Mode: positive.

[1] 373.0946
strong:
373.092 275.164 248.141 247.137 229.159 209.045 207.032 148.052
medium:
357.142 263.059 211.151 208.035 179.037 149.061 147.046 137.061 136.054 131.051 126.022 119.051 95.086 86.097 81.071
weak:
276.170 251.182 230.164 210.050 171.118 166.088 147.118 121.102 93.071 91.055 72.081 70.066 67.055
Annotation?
Fragments with one fitting formula: 121.102 C9H13+, 95.086 C7H11+, 93.071 C7H9+, 91.055 C7H7+, 86.097 C5H12N+, 81.071 C6H9+, 72.081 C4H10N+, 70.066 C4H8N+, 67.055 C5H7+. Possible markers: 86.097 (leucine or isoleucine immonium). Retention 3.1 min.

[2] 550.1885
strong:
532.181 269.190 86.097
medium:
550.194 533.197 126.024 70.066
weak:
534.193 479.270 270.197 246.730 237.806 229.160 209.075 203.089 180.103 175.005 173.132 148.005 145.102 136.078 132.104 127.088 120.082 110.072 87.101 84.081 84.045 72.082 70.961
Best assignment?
Precursor loses H2O to 532.181. Fragments with one fitting formula: 86.097 C5H12N+, 72.082 C4H10N+, 70.066 C4H8N+. Possible markers: 86.097 (leucine or isoleucine immonium), 70.066 (proline immonium). Retention 3.1 min.

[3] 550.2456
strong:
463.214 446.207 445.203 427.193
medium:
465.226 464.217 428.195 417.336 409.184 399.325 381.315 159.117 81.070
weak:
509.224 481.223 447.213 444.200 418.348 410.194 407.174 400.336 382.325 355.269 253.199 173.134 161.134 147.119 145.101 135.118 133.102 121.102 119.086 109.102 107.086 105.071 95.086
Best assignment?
Fragments with one fitting formula: 159.117 C12H15+, 145.101 C11H13+, 119.086 C9H11+, 95.086 C7H11+, 81.070 C6H9+. Retention 4.0 min.

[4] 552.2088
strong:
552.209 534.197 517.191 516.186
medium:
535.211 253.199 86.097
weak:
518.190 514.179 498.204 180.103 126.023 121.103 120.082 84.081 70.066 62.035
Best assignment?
Candidate ion formulas, none certain: C30H29F3N3O4+, score 0.10. Precursor loses H2O to 534.197, 2 H2O to 516.186. Fragments with one fitting formula: 86.097 C5H12N+, 70.066 C4H8N+. Retention 3.3 min.

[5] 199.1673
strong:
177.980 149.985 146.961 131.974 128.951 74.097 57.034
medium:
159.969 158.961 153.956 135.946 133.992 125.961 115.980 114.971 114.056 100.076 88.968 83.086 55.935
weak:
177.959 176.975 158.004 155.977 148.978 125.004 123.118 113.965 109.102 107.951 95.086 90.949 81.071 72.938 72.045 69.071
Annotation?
Unknown. Retention 4.5 min.

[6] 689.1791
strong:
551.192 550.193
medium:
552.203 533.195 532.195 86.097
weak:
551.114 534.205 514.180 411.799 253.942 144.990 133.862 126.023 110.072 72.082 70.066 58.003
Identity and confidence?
Fragments with one fitting formula: 86.097 C5H12N+, 70.066 C4H8N+. Possible markers: 86.097 (leucine or isoleucine immonium). Retention 3.2 min.

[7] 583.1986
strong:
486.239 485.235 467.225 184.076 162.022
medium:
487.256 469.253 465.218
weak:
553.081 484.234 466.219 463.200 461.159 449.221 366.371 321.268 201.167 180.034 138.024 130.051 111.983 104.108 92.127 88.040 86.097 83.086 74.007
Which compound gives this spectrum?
Fragments with one fitting formula: 104.108 C5H14NO+, 86.097 C5H12N+. Retention 4.5 min.

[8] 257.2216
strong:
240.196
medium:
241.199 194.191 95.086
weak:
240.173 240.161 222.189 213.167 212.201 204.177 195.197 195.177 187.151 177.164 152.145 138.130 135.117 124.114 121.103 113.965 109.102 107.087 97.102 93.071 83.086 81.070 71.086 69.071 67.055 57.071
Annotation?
C14H29N2O2+; most likely C14H28N2O2 as [M+H]+. No structure assigned. Likely class: Fatty Acyls. Retention 3.6 min.
Ranked candidates: tetradecanediamide, NC(=O)CCCCCCCCCCCCC(N)=O as [M+H]+, p=0.44 | 13-cyanotridecanoic acid, N#CCCCCCCCCCCCCC(=O)O as [M+NH4]+, p=0.07 | not listed, p=0.49
Peak formulas, by exact mass: 240.196 = C14H26NO2+ (NH3 lost) | 212.201 = C13H26NO+ (CH3NO lost) | 194.191 = C13H24N+ (CH5NO2 lost) | 177.164 = C13H21+ (CH8N2O2 lost) | 135.117 = C10H15+ | 95.086 = C7H11+ | 81.070 = C6H9+

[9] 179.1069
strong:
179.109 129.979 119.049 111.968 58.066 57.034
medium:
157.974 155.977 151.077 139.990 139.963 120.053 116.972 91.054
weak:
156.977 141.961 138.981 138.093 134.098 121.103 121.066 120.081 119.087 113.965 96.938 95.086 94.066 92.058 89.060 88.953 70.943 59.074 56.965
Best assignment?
Ion formula probably C11H15O2+. Retention 4.6 min.

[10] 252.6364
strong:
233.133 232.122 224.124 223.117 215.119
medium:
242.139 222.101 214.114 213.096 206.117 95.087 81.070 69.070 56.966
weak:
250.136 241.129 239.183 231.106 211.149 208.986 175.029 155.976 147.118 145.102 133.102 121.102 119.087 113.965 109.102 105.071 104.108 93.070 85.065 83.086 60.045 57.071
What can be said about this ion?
No annotation. Retention 4.1 min.

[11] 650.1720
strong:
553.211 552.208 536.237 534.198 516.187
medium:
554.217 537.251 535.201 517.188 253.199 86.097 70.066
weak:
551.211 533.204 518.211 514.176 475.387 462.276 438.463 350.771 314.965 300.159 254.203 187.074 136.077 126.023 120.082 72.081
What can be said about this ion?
Fragments with one fitting formula: 120.082 C8H10N+, 86.097 C5H12N+, 70.066 C4H8N+. Possible markers: 86.097 (leucine or isoleucine immonium). Retention 3.3 min.

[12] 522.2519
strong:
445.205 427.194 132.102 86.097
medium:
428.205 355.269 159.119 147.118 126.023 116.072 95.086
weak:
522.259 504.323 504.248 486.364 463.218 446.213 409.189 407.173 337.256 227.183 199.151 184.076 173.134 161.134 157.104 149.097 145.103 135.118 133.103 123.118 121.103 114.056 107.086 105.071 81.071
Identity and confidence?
Fragments with one fitting formula: 147.118 C11H15+, 123.118 C9H15+, 105.071 C8H9+, 95.086 C7H11+, 86.097 C5H12N+, 81.071 C6H9+. Retention 4.4 min.

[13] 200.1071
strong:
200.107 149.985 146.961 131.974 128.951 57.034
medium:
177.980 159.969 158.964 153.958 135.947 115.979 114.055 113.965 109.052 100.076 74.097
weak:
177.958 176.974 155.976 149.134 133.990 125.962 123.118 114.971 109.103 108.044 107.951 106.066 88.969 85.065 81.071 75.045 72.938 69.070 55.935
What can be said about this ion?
C13H14NO+; most likely C13H13NO as [M+H]+. No structure assigned. Much of the strong signal is not assigned to this ion. Retention 4.4 min.

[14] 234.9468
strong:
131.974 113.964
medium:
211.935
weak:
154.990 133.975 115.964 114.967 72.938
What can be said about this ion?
Likely inorganic or metal-containing ion. Retention 3.3 min.

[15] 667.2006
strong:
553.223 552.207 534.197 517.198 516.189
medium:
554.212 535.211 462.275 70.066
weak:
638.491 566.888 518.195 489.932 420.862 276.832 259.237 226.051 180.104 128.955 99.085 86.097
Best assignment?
Fragments with one fitting formula: 86.097 C5H12N+, 70.066 C4H8N+. Retention 3.3 min.

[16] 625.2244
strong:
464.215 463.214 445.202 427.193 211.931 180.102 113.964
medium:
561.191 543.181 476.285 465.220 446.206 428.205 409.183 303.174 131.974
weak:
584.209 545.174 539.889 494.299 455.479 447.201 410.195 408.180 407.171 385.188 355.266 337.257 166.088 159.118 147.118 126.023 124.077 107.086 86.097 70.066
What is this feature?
Fragments with one fitting formula: 124.077 C7H10NO+, 86.097 C5H12N+. Retention 3.7 min.

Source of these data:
Source: Mus musculus
MS platform: Q-Exactive
Preparation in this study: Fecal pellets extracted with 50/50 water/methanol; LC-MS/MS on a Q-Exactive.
Time: collection 8
Extract: 50/50 water/methanol
Cage: 4
Dose: 8 weeks
Latitude and longitude as deposited: 32.84 N, 117.26 W
Material: feces
Treatment: room air control
Genotype: LDLR knockout
Medium: high-fat diet
Setting: On counter
Study: Mouse Fecal Metabolites
